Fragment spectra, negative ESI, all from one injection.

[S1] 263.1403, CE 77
263.1402:89[precursor] 229.0968:58 116.0718:100[C5H10NO2-] 115.0876:91[C5H11N2O-]
Ion formula probably C14H19N2O3-. Class: Carboxylic acids and derivatives. Estimated probability 0.87. Retention time: 2.3 min.
Possible structures for C14H20N2O3 [M-H]- (probability): Cc1ccc(C)c(NC(=O)NC(C(=O)O)C(C)C)c1 28%; 2-[(2-ethylphenyl)carbamoylamino]-3-methylbutanoic acid, CCc1ccccc1NC(=O)NC(C(=O)O)C(C)C 10%; 2-[(3-ethylphenyl)carbamoylamino]-3-methylbutanoic acid, CCc1cccc(NC(=O)NC(C(=O)O)C(C)C)c1 5%; 2-[(4-ethylphenyl)carbamoylamino]-3-methylbutanoic acid, CCc1ccc(NC(=O)NC(C(=O)O)C(C)C)cc1 3%; other 54%

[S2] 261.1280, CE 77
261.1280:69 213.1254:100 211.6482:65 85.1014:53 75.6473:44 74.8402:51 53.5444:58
Composition C11H21N2O3S-; not identified further. This scan alone may not settle the call. Retention time: 2.7 min.

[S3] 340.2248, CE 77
340.2238:17[precursor] 328.1319:16 296.2364:31 218.8905:16 209.2257:16 130.0875:100[C6H12NO2-]
Ion formula probably C17H30N3O4-. Class: Carboxylic acids and derivatives. Estimated probability 0.61. Retention time: 3.3 min.
Possible structures for C17H31N3O4 [M-H]- (probability): diprotin A, CCC(C)C(N)C(=O)N1CCCC1C(=O)NC(C(=O)O)C(C)CC 30%; other 70%

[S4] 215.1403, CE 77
215.1406:100[precursor] 171.1504:68[C9H19N2O- loss of CO2] 126.9373:25 116.0725:60[C5H10NO2- loss of C5H9NO]
Tentatively Valylvaline, CC(C)C(N)C(=O)NC(C(=O)O)C(C)C or a related isomer (C10H20N2O3, [M-H]-). Class: Carboxylic acids and derivatives. Estimated probability 0.68. Retention time: 3.9 min.
Possible structures for C10H20N2O3 [M-H]- (probability): Valylvaline, CC(C)C(N)C(=O)NC(C(=O)O)C(C)C 68%; 3-methyl-2-[[2-(propylamino)acetyl]amino]butanoic acid, CCCNCC(=O)NC(C(=O)O)C(C)C 8%; 2-(2-aminopentanoylamino)-3-methylbutanoic acid, CCCC(N)C(=O)NC(C(=O)O)C(C)C 4%; other 20%

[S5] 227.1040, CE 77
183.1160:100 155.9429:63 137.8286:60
Ion formula probably C10H15N2O4-. This scan alone may not settle the call. The spectrum may be mixed. Retention time: 6.0 min.

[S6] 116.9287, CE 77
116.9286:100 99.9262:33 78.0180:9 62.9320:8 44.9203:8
Reads as inorganic or metal-containing ion. Estimated probability 0.65. The spectrum may be mixed. Retention time: 7.0 min.

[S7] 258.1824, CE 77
258.1830:55[precursor] 242.0099:44 229.2374:40 214.1928:100[C11H24N3O- loss of CO2] 145.0993:65[C6H13N2O2-]
Tentatively H-Lys-Leu-OH, CC(C)CC(NC(=O)C(N)CCCCN)C(=O)O or a related isomer (C12H25N3O3, [M-H]-). Class: Carboxylic acids and derivatives. Estimated probability 0.56. Retention time: 8.8 min.
Possible structures for C12H25N3O3 [M-H]- (probability): H-Lys-Leu-OH, CC(C)CC(NC(=O)C(N)CCCCN)C(=O)O 9%; leucyllysine, CC(C)CC(N)C(=O)NC(CCCCN)C(=O)O 9%; CN(C)CCCC(=O)NC(CCCCN)C(=O)O (in silico) 7%; other 75%

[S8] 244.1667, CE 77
244.1667:100[precursor] 200.1764:91[C10H22N3O- loss of CO2] 185.8995:50 116.0720:80[C5H10NO2-]
Tentatively Lysylvaline, CC(C)C(NC(=O)C(N)CCCCN)C(=O)O or a related isomer (C11H23N3O3, [M-H]-). Class: Carboxylic acids and derivatives. Estimated probability 0.52. Retention time: 10.3 min.
Possible structures for C11H23N3O3 [M-H]- (probability): Lysylvaline, CC(C)C(NC(=O)C(N)CCCCN)C(=O)O 52%; Valyllysine, CC(C)C(N)C(=O)NC(CCCCN)C(=O)O 8%; other 40%

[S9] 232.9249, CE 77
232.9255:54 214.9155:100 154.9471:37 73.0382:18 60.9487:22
Reads as inorganic or metal-containing ion. Estimated probability 0.65. Retention time: 10.3 min.

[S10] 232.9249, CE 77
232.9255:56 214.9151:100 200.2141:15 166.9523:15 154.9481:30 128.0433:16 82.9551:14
Reads as inorganic or metal-containing ion. Estimated probability 0.65. Retention time: 10.7 min.

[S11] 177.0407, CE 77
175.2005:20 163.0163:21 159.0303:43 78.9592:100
Composition C6H9O6-; not identified further. Much of the strong signal is not assigned to this ion. Retention time: 12.7 min.

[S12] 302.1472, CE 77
299.7706:65 131.0834:100[C5H11N2O2-] 128.0363:98[C5H6NO3-] 78.9592:75
Likely formula C11H21N5O5 ([M-H]-, ion C11H20N5O5-). Estimated probability 0.71. Retention time: 13.8 min.
Possible structures for C11H21N5O5 [M-H]- (probability): gamma-Glutamylarginine, N=C(N)NCCCC(NC(=O)CCC(N)C(=O)O)C(=O)O 47%; other 53%

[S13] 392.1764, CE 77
366.2311:68 191.0939:98[C9H11N4O-] 190.0910:100[C8H16NO2S-] 62.0256:64[CH4NO2-]
Ion formula probably C18H26N5O3S-. Estimated probability 0.52. Retention time: 14.0 min.
Possible structures for C18H27N5O3S [M-H]- (probability): C=CC(C)CC(NS(C)(=O)=O)=C(C)Cc1nc2c(CCC)[nH]nc2c(=O)[nH]1 10%; other 90%

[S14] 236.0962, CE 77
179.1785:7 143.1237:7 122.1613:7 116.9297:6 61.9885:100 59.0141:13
Candidate ion formulas, none certain: C9H18NO4S- 0.74. The spectrum may be mixed. Retention time: 14.7 min.

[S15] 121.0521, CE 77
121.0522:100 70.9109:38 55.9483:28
Ion formula probably C5H5N4-. Possibly formed in the source. The spectrum may be mixed. Retention time: 18.7 min.

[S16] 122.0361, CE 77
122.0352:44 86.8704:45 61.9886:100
Ion formula probably C5H4N3O-. This scan alone may not settle the call. Much of the strong signal is not assigned to this ion. Retention time: 18.7 min.

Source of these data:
Organism or sample type: Escherichia coli
Mass spectrometer: Thermo Orbitrap Exploris 240
Time: 4 h
Dose: 4x MIC
Material: bacterial cell pellet
Strain: clinical isolate
Dataset: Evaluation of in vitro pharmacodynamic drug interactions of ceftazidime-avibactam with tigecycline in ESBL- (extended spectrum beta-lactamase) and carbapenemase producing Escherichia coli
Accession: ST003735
